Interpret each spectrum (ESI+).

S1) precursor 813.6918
184.0727 <100>
551.5024 <16>
185.0781 <14>
552.5177 <10>
257.0213 <10>
322.2730 <10> (C20H36NO2+)
143.0912 <10>
207.9962 <10>
627.5322 <9>
486.3178 <9>
109.0978 <8>
184.8575 <8>
605.5714 <8>
353.2642 <8>
675.6481 <8> (C40H88N2O3P+)
811.6500 <8>
388.1131 <8>
577.2179 <8>
593.4199 <8>
612.4951 <8>
639.4096 <7>
451.1832 <7>
Annotation: Best ion formula, uncertain: C47H94N2O6P+. This scan alone may not settle the call. Confidence 0.90. It comes off at 7.0 min.

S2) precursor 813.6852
184.0728 <100>
207.9942 <13>
146.9816 <12>
552.5078 <9>
551.5099 <9> (C34H67N2O3+)
627.5326 <7>
324.7188 <6>
117.0663 <6> (C4H9N2O2+)
184.1151 <6>
685.4755 <6>
185.0793 <6>
626.8854 <6>
150.8239 <6>
323.2875 <5>
224.1564 <5>
414.3258 <5>
574.8137 <5>
326.3148 <5>
550.1721 <5>
768.6069 <5>
674.6310 <5>
725.6432 <5>
Annotation: Likely formula C47H93N2O6P ([M+H]+, ion C47H94N2O6P+). Confidence 0.74. It comes off at 7.1 min.

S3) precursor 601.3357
341.3056 <100> (C21H41O3+)
342.3092 <25>
155.0088 <23> (C3H8O5P+)
267.2683 <15> (C18H35O+)
261.0388 <12> (C13H9O6+)
173.0180 <10>
343.3126 <8>
98.9826 <6> (H4O4P+)
109.0949 <6>
156.0118 <6>
184.0731 <6>
268.2740 <6>
112.1168 <5>
298.9034 <5>
199.8925 <5>
421.2673 <5> (C21H42O6P+)
317.0504 <5>
317.8989 <4>
111.1129 <4>
79.0498 <4>
411.3170 <4>
427.9878 <4>
Annotation: Likely the lipid LPI 18:0 (C27H53O12P, [M+H]+). Confidence 0.72. It comes off at 7.1 min.

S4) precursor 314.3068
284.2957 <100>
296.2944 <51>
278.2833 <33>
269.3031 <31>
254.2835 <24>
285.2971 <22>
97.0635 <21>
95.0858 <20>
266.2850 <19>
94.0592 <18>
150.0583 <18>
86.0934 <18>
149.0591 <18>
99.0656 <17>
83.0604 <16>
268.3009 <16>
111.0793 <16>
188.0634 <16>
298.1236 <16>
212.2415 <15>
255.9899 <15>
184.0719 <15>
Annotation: Best ion formula, uncertain: C19H40NO2+. It comes off at 7.1 min.

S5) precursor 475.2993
307.1107 <100> (C16H20O4P+)
251.0474 <69>
363.1736 <61> (C20H28O4P+)
364.1762 <24>
252.0459 <17>
374.3082 <14>
308.1149 <13>
438.2345 <13>
132.0942 <13>
85.0378 <13>
322.2802 <12>
161.0979 <11>
321.1963 <11>
153.0685 <11> (C12H9+)
215.0453 <10> (C9H12O4P+)
309.1208 <10>
311.1826 <10>
152.0813 <10>
165.1040 <10>
176.0697 <10>
86.0897 <10>
232.0702 <10>
Annotation: Best ion formula, uncertain: C28H44O4P+. This scan alone may not settle the call. Confidence 0.82. It comes off at 8.3 min.
Candidates for C28H43O4P [M+H]+, with the chance of each: CC(C)(C)CC(C)(C)c1ccc(OP(=O)(O)Oc2ccc(C(C)(C)CC(C)(C)C)cc2)cc1 19%; bis(4-tert-butylphenyl) 2-ethylhexyl phosphate, CCCCC(CC)COP(=O)(Oc1ccc(C(C)(C)C)cc1)Oc1ccc(C(C)(C)C)cc1 14%; bis(2,4-ditert-butylphenyl) hydrogen phosphate, CC(C)(C)c1ccc(OP(=O)(O)Oc2ccc(C(C)(C)C)cc2C(C)(C)C)c(C(C)(C)C)c1 3%; not listed 64%

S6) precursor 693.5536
552.5333 <100> (C35H70NO3+)
550.5203 <67> (C35H68NO3+)
184.0719 <66>
553.5353 <50>
551.5200 <45>
554.5502 <22> (C35H72NO3+)
185.0711 <15>
552.6134 <11>
553.6245 <10>
504.5156 <9> (C34H66NO+)
125.0020 <9>
189.1554 <9>
149.0592 <9> (C9H9O2+)
510.8534 <9>
266.2890 <8>
384.2733 <8>
434.2903 <8>
254.2817 <8> (C17H36N+)
691.3641 <8>
575.5145 <8>
576.4926 <8>
555.5487 <7>
Annotation: Composition C37H78N2O7P+; not identified further. Likely class: Organic phosphoric acids and derivatives. This scan alone may not settle the call. Confidence 0.94. It comes off at 8.5 min.

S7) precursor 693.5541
552.5334 <100> (C35H70NO3+)
550.5172 <54> (C35H68NO3+)
553.5378 <49>
184.0734 <43>
637.3040 <34>
581.2423 <31>
551.5150 <30> (C34H67N2O3+)
554.5371 <14>
534.5283 <10>
284.2575 <10> (C17H34NO2+)
525.1779 <9>
532.5129 <9>
549.5004 <8>
326.3078 <8>
185.0773 <8>
550.5702 <8>
554.6622 <7>
308.2965 <7>
121.1012 <7> (C9H13+)
189.1609 <6>
231.1024 <6>
364.3038 <6>
Annotation: Composition C37H78N2O7P+; not identified further. This scan alone may not settle the call. Confidence 0.96. It comes off at 8.7 min.

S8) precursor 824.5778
184.0728 <100>
765.4981 <22> (C43H74O9P+)
264.2684 <22> (C18H34N+)
824.5745 <21> (precursor)
630.6226 <14>
763.4958 <13>
766.5096 <12>
642.5176 <12>
641.5026 <12> (C41H70O3P+)
252.2697 <10> (C17H34N+)
265.2772 <9>
258.1125 <8> (C15H16NO3+)
185.0783 <7>
766.5660 <7> (C44H81NO7P+)
762.4927 <7>
161.1334 <7> (C12H17+)
648.6263 <7>
821.5817 <7>
810.6876 <7>
764.4886 <7>
627.5478 <6>
239.2384 <6>
Annotation: Likely the lipid PC 38:5;O (C46H82NO9P, [M+H]+). Confidence 0.74. It comes off at 9.1 min.

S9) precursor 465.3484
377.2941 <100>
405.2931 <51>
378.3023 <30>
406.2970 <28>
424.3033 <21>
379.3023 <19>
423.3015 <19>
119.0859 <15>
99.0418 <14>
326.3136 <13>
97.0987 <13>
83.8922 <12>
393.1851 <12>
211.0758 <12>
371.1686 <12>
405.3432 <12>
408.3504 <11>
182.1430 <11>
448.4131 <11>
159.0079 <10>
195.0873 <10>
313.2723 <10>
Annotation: Neutral losses: C3H6 to 423.3015. By mass alone: 119.0859 C9H11+. It comes off at 9.6 min.

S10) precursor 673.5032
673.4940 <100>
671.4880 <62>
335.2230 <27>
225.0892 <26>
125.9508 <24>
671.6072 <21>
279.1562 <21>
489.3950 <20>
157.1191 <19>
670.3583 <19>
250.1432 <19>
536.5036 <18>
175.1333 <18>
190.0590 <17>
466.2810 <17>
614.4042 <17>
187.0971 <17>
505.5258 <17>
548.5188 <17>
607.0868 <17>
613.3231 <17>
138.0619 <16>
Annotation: Best ion formula, uncertain: C39H70NaO7+. Another ion of the same compound would help confirm this. It comes off at 10.3 min.

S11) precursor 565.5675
282.2800 <100> (C18H36NO+)
310.3111 <77> (C20H40NO+)
311.3143 <30>
283.2840 <30>
299.3030 <28> (C18H39N2O+)
309.3282 <28>
281.2993 <24>
327.3399 <24>
482.3420 <13>
299.3315 <12> (C20H43O+)
563.4731 <12>
127.9914 <11>
405.3362 <11>
453.3443 <11>
236.2349 <10> (C16H30N+)
203.1266 <10>
115.0746 <10> (C6H11O2+)
233.1894 <10> (C16H25O+)
300.3026 <10>
155.0030 <10>
433.3178 <9>
79.0516 <9>
Annotation: Best ion formula, uncertain: C36H73N2O2+. Confidence 0.57. It comes off at 10.5 min.
Candidates for C36H72N2O2 [M+H]+, with the chance of each: N-[2-(hexadecanoylamino)ethyl]octadecanamide, CCCCCCCCCCCCCCCCCC(=O)NCCNC(=O)CCCCCCCCCCCCCCC 29%; N-[4-(hexadecanoylamino)butyl]hexadecanamide, CCCCCCCCCCCCCCCC(=O)NCCCCNC(=O)CCCCCCCCCCCCCCC 6%; not listed 65%

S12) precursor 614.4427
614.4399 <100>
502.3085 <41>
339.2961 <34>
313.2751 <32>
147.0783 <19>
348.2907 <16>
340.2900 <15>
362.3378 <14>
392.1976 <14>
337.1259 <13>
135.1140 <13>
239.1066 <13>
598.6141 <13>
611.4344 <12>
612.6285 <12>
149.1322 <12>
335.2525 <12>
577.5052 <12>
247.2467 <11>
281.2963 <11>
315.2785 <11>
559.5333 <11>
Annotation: By mass alone: 149.1322 C11H17+. It comes off at 10.5 min.

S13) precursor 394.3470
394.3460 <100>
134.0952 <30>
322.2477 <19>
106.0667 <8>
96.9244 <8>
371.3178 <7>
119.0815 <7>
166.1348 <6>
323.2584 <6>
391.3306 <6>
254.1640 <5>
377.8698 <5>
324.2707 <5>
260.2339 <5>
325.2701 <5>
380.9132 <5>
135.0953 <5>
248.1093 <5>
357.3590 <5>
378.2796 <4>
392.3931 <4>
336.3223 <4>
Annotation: Best ion formula, uncertain: C28H44N+. It comes off at 10.6 min.

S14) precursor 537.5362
282.2799 <100> (C18H36NO+)
299.3049 <30> (C18H39N2O+)
281.2958 <17> (C18H37N2+)
283.2812 <17>
282.3504 <4>
254.2512 <4>
299.2196 <3>
410.2493 <3>
86.1008 <3>
537.5433 <3>
375.3630 <3>
283.9191 <3>
177.1159 <3>
534.3232 <3>
296.2937 <3>
310.3047 <3>
312.3130 <3>
334.3100 <3>
123.1141 <3>
206.1207 <2>
327.3283 <2>
385.4394 <2>
Annotation: Tentatively N-[2-(hexadecanoylamino)ethyl]hexadecanamide, CCCCCCCCCCCCCCCC(=O)NCCNC(=O)CCCCCCCCCCCCCCC or a related isomer (C34H68N2O2, [M+H]+). Confidence 0.69. It comes off at 10.6 min.
Candidates for C34H68N2O2 [M+H]+, with the chance of each: N-[2-(hexadecanoylamino)ethyl]hexadecanamide, CCCCCCCCCCCCCCCC(=O)NCCNC(=O)CCCCCCCCCCCCCCC 69%; not listed 31%

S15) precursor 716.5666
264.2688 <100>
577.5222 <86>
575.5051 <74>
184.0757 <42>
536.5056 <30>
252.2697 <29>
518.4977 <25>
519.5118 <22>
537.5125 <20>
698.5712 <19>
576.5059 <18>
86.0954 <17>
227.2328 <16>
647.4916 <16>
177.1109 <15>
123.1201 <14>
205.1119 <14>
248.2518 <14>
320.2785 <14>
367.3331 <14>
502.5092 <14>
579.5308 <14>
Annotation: Neutral losses: C6H12O6 to 536.5056. By mass alone: 86.0954 C5H12N+. It comes off at 10.7 min.

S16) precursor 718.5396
184.0729 <100>
577.5178 <70> (C37H69O4+)
264.2693 <62> (C18H34N+)
518.4907 <37> (C34H64NO2+)
575.5015 <34> (C37H67O4+)
578.5262 <32> (C33H73NO4P+)
576.5145 <23>
579.5372 <22> (C37H71O4+)
267.0812 <21>
265.2709 <16>
537.4984 <15> (C38H65O+)
313.2793 <15>
507.5037 <15>
135.1161 <14> (C10H15+)
183.7811 <14>
715.6654 <14>
698.5339 <13>
536.5093 <13>
475.3433 <11>
716.6519 <11>
240.2422 <11>
273.2660 <11>
Annotation: Best ion formula, uncertain: C39H77NO8P+. Likely class: Glycerophospholipids. Confidence 0.81. It comes off at 10.7 min.

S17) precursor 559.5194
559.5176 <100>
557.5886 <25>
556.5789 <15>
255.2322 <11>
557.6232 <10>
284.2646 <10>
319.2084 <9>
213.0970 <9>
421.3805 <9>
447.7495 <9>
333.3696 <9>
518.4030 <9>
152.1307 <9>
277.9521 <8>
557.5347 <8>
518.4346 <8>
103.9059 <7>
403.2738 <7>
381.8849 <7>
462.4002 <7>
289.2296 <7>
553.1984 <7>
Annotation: Best ion formula, uncertain: C34H68N2NaO2+. Another ion of the same compound would help confirm this. It comes off at 11.1 min.

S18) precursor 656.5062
225.0760 <100> (C11H13O5+)
207.0628 <31> (C11H11O4+)
161.0575 <27>
226.0801 <21>
179.0704 <19> (C10H11O3+)
197.0804 <19> (C10H13O4+)
243.0891 <19>
308.2618 <14>
467.3449 <14>
355.2176 <14>
143.0653 <12>
135.0420 <11>
141.8434 <10>
356.2389 <10>
454.6572 <10>
225.1256 <10> (C16H17O+)
152.0595 <9>
189.0490 <9>
301.2101 <9>
543.6411 <9>
212.2070 <9>
244.0896 <9>
Annotation: Likely formula C37H66O8 ([M+NH4]+, ion C37H70NO8+). This scan alone may not settle the call. Confidence 0.76. It comes off at 11.4 min.

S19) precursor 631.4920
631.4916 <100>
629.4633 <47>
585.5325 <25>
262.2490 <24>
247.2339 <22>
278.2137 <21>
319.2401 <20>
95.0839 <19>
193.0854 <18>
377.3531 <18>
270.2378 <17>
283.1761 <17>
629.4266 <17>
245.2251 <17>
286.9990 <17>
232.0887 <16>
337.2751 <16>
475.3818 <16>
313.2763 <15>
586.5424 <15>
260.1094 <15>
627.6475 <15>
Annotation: Best ion formula, uncertain: C39H67O6+. This scan alone may not settle the call. Some main peaks are unassigned, so the spectrum may be mixed. It comes off at 11.6 min.

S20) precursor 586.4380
474.3109 <100> (C30H40N3O2+)
530.3738 <48> (C34H48N3O2+)
531.3749 <43>
418.2507 <36> (C26H32N3O2+)
475.3170 <35>
584.6086 <35>
476.3228 <22> (C30H42N3O2+)
583.5892 <20>
419.2588 <14>
226.1455 <12>
468.4498 <12>
531.4723 <11>
265.1763 <10>
475.3827 <10>
282.1659 <9>
216.9177 <9>
460.1061 <9>
237.2068 <9>
311.1120 <8>
478.1151 <8>
258.1248 <8>
362.1853 <8> (C22H24N3O2+)
Annotation: Best ion formula, uncertain: C38H56N3O2+. This scan alone may not settle the call. Confidence 0.73. It comes off at 11.7 min.

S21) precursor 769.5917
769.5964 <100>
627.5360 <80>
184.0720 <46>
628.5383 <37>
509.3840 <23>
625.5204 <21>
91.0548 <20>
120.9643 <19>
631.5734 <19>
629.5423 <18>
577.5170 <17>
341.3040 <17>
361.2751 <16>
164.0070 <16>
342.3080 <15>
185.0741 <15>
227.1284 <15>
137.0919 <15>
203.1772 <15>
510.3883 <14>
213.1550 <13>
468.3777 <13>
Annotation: By mass alone: 91.0548 C7H7+. Commonly read as 91.0548 (benzyl or tropylium), though other structures fit. It comes off at 11.9 min.

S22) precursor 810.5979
184.0738 <100>
810.5959 <90> (precursor)
751.5241 <41> (C43H76O8P+)
808.5723 <41>
625.5187 <41>
577.5162 <29> (C37H69O4+)
146.9797 <24>
265.2694 <23>
780.5912 <21> (C45H83NO7P+)
628.5377 <21>
605.5392 <19>
208.0002 <18> (C5H7NO6P+)
627.5335 <18> (C41H71O4+)
749.5208 <18>
509.3874 <17>
304.2023 <16>
807.7203 <16>
511.3683 <15>
506.3888 <15>
135.1137 <15>
758.4572 <15>
147.0131 <15>
Annotation: Likely formula C46H84NO8P ([M+H]+, ion C46H85NO8P+). Confidence 0.74. It comes off at 11.9 min.

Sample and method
Organism listed for the study: Homo sapiens
Mass spectrometer: maXis
Preparation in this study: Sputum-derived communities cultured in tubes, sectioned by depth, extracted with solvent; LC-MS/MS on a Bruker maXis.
Treatment: tobramycin
Material: sputum culture section
Dataset: 3D WinCF Tubes
Keywords: cystic fibrosis
Accession: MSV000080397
